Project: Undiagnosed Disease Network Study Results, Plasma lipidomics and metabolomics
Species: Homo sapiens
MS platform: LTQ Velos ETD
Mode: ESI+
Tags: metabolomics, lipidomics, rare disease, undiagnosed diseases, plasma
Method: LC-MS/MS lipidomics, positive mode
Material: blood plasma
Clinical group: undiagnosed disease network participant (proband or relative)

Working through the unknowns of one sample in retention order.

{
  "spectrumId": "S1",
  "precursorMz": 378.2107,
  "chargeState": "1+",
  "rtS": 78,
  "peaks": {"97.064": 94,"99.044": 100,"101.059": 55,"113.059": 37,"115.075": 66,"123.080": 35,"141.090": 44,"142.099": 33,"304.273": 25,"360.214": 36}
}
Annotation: Best ion formula, uncertain: C17H32NO8+. The call may need more than this one scan.

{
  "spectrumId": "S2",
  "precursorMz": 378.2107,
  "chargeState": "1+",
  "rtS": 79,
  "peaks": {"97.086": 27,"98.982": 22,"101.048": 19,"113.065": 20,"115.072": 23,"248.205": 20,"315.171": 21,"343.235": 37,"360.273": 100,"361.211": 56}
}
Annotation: Best ion formula, uncertain: C17H32NO8+. This scan alone may not settle the call. Much of the strong signal is not assigned to this ion.

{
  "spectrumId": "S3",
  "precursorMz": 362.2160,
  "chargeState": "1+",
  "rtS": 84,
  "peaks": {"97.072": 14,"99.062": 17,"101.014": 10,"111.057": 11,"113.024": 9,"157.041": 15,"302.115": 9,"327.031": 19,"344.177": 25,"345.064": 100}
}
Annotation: Best ion formula, uncertain: C17H32NO7+. This scan alone may not settle the call. Much of the strong signal is not assigned to this ion.

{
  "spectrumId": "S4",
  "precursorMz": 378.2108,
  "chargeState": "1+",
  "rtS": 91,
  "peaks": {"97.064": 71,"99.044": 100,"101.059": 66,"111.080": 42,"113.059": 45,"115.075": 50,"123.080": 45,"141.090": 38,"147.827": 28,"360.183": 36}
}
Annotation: Best ion formula, uncertain: C17H32NO8+. This scan alone may not settle the call.

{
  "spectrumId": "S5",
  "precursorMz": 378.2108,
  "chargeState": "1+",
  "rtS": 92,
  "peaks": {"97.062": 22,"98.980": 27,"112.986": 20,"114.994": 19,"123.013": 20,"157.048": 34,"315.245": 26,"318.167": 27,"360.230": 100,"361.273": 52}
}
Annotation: Best ion formula, uncertain: C17H32NO8+. This scan alone may not settle the call. Much of the strong signal is not assigned to this ion.

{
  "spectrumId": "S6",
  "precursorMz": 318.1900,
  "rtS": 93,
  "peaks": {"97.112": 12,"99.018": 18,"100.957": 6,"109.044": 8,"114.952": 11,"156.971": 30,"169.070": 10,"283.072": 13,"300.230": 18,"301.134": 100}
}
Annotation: Composition C15H28NO6+; not identified further. This scan alone may not settle the call. Much of the strong signal is not assigned to this ion.

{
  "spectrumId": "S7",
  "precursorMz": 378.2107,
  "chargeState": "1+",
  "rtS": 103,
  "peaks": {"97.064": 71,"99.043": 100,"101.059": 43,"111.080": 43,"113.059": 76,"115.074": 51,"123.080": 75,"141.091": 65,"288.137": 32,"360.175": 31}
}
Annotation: Best ion formula, uncertain: C17H32NO8+. The call may need more than this one scan.

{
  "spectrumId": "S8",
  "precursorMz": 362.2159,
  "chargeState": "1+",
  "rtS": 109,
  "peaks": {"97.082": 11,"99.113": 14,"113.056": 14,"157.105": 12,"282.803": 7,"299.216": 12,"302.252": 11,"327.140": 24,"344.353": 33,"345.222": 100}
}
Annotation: Composition C17H32NO7+; not identified further. This scan alone may not settle the call. Much of the strong signal is not assigned to this ion.

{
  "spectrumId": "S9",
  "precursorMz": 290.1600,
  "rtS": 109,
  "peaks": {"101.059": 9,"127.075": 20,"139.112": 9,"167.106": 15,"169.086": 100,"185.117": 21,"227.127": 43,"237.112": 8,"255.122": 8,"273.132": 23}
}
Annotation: Fragments with one fitting formula: 167.106 C10H15O2+, 139.112 C9H15O+, 127.075 C7H11O2+. Formula: undetermined. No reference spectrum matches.

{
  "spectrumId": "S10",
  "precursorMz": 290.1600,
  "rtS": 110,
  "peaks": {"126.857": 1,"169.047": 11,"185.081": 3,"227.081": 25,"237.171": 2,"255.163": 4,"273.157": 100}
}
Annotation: Formula: undetermined. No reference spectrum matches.

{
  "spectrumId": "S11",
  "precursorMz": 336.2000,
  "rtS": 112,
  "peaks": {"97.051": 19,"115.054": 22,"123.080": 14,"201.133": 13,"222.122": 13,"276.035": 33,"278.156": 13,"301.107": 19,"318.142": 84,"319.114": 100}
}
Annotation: Fragments with one fitting formula: 123.080 C8H11O+, 115.054 C9H7+, 97.051 C3H5N4+. Formula: undetermined. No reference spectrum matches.

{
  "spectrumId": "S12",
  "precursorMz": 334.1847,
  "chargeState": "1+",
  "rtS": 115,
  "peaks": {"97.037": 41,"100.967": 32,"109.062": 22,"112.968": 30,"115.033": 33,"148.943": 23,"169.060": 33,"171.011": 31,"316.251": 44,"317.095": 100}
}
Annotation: Fragments with one fitting formula: 169.060 C7H9N2O3+. Formula: undetermined. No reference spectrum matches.

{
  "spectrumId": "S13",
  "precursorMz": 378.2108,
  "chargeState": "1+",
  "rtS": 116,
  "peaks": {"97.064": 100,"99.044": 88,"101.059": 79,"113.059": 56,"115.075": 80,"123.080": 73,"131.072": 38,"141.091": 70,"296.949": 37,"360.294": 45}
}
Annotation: Best ion formula, uncertain: C17H32NO8+. The call may need more than this one scan.

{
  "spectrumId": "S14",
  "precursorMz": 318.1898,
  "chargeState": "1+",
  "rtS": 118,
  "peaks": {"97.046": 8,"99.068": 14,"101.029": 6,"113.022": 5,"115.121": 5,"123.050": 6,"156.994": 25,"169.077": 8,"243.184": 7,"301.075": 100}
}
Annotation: Composition C15H28NO6+; not identified further. This scan alone may not settle the call. Much of the strong signal is not assigned to this ion.

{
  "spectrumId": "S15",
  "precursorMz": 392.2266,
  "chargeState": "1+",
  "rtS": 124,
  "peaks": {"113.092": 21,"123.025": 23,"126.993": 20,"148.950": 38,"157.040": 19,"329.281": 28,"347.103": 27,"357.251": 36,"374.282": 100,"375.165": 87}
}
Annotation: Formula: undetermined. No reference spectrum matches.

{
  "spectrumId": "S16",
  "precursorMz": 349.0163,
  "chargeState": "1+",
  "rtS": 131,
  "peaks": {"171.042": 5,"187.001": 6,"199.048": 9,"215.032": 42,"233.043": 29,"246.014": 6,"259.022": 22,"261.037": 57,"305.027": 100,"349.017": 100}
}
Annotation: Losses from the precursor: CO2 to 305.027. Ranked ion formulas (unconfirmed): C9H10N4O9P+ (score 0.31, explains 95%). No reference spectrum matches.

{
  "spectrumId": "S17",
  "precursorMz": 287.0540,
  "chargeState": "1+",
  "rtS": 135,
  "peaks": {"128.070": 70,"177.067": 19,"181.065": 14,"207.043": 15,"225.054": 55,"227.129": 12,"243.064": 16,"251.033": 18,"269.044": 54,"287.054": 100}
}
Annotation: Losses from the precursor: H2O to 269.044, 2 H2O to 251.033, CO2 to 243.064. Fragments with one fitting formula: 128.070 C6H10NO2+. Ranked ion formulas (unconfirmed): C13H13ClN2NaO2+ (score 0.22, explains 84%). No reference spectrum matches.

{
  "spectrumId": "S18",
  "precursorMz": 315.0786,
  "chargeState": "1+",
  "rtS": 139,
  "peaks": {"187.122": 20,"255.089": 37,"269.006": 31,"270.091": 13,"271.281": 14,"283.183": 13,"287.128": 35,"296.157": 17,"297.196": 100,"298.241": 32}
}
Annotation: Best ion formula, uncertain: C10H16N2NaO8+. This ion alone may not settle the call. Much of the strong signal is not assigned to this ion.

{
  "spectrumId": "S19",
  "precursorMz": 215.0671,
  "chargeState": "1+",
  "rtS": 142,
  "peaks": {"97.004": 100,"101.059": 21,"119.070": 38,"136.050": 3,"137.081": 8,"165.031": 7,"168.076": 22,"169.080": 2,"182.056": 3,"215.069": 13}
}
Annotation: Main product ions: 165.031 C5H10O4P+, 119.070 C5H11O3+, 101.059 C5H9O2+, 97.004 CH6O3P+. Best ion formula, uncertain: C6H16O6P+. Class: Organic phosphonic acids and derivatives.

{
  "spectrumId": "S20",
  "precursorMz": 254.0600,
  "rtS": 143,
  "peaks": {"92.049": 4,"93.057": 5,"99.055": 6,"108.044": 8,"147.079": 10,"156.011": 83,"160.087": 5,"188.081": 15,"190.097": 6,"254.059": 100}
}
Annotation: Fragments with one fitting formula: 160.087 C9H10N3+, 108.044 C6H6NO+, 99.055 C4H7N2O+. Formula: undetermined. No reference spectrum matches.

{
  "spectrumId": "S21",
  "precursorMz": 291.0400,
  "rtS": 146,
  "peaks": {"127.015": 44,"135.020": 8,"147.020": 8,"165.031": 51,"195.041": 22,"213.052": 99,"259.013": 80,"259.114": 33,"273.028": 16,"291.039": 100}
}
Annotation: Likely metal adduct ion.

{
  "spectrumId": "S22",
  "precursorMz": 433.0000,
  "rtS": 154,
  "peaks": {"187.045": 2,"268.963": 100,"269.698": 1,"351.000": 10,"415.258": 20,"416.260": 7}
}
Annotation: Likely inorganic or metal-containing ion.

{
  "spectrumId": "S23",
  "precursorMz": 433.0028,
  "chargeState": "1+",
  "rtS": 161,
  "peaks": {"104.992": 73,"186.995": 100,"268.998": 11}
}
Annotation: Likely salt cluster ion: C10H15O10Na6+.

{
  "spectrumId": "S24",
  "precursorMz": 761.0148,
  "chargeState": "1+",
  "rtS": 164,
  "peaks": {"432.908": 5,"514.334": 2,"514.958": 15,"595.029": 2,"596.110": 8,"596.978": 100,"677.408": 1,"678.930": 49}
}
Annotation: Likely salt cluster ion: C18H27O18Na10+. This scan alone may not settle the call.

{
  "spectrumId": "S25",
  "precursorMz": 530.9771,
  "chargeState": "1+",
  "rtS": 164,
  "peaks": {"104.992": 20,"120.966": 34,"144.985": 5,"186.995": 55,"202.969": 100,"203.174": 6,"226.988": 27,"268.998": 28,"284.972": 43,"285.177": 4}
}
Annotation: Likely inorganic or metal-containing ion.

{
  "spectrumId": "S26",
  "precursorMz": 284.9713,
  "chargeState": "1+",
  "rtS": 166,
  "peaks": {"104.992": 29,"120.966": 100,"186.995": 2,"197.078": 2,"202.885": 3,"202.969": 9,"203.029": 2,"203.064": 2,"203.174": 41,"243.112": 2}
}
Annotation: Likely salt cluster ion: C6H9O6Na3K+.

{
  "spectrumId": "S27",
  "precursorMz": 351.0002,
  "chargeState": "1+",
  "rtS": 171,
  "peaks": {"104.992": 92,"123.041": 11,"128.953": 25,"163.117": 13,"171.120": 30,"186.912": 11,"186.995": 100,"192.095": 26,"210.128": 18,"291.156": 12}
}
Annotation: Likely salt cluster ion: C8H12O8Na5+. This scan alone may not settle the call.

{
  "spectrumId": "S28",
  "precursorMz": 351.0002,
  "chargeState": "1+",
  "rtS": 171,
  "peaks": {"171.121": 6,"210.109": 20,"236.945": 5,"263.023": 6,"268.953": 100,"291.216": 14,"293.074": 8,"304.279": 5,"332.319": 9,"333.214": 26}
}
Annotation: Likely salt cluster ion: C8H12O8Na5+. This scan alone may not settle the call.

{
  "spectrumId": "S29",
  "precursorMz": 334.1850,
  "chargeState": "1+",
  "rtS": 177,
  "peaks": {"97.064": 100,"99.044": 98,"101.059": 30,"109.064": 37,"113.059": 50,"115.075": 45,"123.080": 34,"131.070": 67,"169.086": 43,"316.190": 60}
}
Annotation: Likely formula C15H24O7 ([M+NH4]+, ion C15H28NO7+). This scan alone may not settle the call.

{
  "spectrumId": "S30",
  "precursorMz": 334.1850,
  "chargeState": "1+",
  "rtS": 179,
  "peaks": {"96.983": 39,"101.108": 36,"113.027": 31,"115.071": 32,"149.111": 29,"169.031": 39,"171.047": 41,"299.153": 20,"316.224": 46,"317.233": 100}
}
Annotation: Best ion formula, uncertain: C15H28NO7+. This scan alone may not settle the call. Much of the strong signal is not assigned to this ion.

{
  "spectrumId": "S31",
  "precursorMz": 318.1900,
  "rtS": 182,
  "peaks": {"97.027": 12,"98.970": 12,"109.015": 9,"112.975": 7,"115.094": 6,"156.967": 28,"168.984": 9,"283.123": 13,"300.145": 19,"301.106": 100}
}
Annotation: Composition C15H28NO6+; not identified further. This scan alone may not settle the call. Much of the strong signal is not assigned to this ion.

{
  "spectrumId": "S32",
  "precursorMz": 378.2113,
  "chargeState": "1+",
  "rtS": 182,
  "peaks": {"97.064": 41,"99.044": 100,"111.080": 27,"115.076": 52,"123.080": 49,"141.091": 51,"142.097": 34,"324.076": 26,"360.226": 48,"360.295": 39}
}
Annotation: Fragments with one fitting formula: 141.091 C8H13O2+, 115.076 C6H11O2+, 99.044 C5H7O2+. Ranked ion formulas (unconfirmed): C18H28N5O4+ (score 0.26, explains 68%); C17H32NO8+ (score 0.11, explains 55%). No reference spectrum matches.

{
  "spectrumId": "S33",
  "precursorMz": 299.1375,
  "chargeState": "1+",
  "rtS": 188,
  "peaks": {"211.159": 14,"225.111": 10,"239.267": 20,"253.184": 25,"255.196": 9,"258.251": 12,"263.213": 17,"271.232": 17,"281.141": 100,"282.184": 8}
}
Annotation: Best ion formula, uncertain: C17H19N2O3+. This scan alone may not settle the call. Much of the strong signal is not assigned to this ion.

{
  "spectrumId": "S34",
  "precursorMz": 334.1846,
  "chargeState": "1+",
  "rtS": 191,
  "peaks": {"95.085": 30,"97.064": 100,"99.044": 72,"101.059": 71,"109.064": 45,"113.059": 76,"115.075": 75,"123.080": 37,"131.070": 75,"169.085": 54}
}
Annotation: Likely formula C15H24O7 ([M+NH4]+, ion C15H28NO7+). This scan alone may not settle the call.
